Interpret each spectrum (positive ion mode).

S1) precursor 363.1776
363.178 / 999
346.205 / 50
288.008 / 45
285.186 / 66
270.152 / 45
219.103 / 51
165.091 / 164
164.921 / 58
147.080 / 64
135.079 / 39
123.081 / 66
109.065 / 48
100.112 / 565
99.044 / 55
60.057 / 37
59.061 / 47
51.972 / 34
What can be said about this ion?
Ion formula C15H32KO7+; adduct and structure open. This ion alone may not settle the call. It comes off at 236 s.

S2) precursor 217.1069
217.105 / 339 C10H17O5+ (precursor)
199.096 / 32
192.978 / 31
174.085 / 32
173.081 / 565 C8H13O4+ (loss of C2H4O)
160.022 / 317
156.073 / 40
155.070 / 723 C8H11O3+ (loss of C2H6O2)
144.000 / 103
142.996 / 999
142.004 / 92
129.055 / 142 C6H9O3+ (loss of C4H8O2)
111.044 / 435 C6H7O2+ (loss of C4H10O3)
107.086 / 37
105.045 / 139
101.060 / 104 C5H9O2+ (loss of C5H8O3)
96.053 / 72
95.086 / 72 C7H11+ (loss of C3H6O5)
95.050 / 491 C6H7O+ (loss of C4H10O4)
89.060 / 129 C4H9O2+ (loss of C6H8O3)
83.086 / 65 C6H11+ (loss of C4H6O5)
83.050 / 103 C5H7O+ (loss of C5H10O4)
80.949 / 31
77.039 / 30
72.082 / 34
57.071 / 148 C4H9+ (loss of C6H8O5)
55.055 / 74 C4H7+ (loss of C6H10O5)
53.040 / 130 C4H5+ (loss of C6H12O5)
What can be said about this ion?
Best ion formula, uncertain: C10H17O5+. Estimated probability 0.52. It comes off at 244 s.

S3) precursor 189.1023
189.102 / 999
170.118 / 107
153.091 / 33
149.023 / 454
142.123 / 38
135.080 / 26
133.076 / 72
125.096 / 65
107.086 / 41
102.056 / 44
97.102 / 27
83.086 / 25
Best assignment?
Best ion formula, uncertain: C11H13N2O+. The call may need more than this one scan. It comes off at 241 s.

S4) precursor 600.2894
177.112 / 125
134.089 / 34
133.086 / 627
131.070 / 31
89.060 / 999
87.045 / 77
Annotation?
Small ions: 133.086 C6H13O3+, 89.060 C4H9O2+. It comes off at 231 s.

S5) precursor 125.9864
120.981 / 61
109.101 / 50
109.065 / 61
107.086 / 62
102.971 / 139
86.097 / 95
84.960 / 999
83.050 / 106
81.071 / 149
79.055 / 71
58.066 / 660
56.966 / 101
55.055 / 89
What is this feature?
Not annotated. It comes off at 236 s.

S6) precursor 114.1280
100.076 / 59
98.097 / 220 C6H12N+ (loss of CH4)
89.071 / 34
75.045 / 35
74.097 / 207 C4H12N+ (loss of C3H4)
73.029 / 37
72.045 / 287
71.086 / 575 C5H11+ (loss of C2H5N)
71.050 / 61
71.030 / 35
70.074 / 169
70.066 / 999 C4H8N+ (loss of C3H8)
69.071 / 156 C5H9+ (loss of C2H7N)
60.045 / 46
59.050 / 351
58.066 / 118 C3H8N+ (loss of C4H8)
57.071 / 47 C4H9+ (loss of C3H7N)
57.034 / 57
56.966 / 37
56.058 / 58
56.050 / 39
55.055 / 68 C4H7+ (loss of C3H9N)
53.003 / 206
Annotation?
Best ion formula, uncertain: C7H16N+. Estimated probability 0.67. It comes off at 244 s.

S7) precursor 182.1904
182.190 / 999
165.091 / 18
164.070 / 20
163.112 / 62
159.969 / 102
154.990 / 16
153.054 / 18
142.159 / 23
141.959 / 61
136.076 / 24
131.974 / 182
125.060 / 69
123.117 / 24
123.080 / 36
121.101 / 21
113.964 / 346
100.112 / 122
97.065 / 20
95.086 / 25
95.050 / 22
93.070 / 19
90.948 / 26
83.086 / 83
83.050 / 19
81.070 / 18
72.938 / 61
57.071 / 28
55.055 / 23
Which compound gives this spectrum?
Best ion formula, uncertain: C12H24N+. It comes off at 233 s.

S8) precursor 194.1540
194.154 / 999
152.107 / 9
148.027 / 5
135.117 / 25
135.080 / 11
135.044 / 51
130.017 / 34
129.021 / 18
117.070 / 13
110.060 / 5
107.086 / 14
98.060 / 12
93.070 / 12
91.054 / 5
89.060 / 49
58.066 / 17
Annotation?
Best ion formula, uncertain: C12H20NO+. The call may need more than this one scan. It comes off at 232 s.

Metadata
Organism listed for the study: Water
Study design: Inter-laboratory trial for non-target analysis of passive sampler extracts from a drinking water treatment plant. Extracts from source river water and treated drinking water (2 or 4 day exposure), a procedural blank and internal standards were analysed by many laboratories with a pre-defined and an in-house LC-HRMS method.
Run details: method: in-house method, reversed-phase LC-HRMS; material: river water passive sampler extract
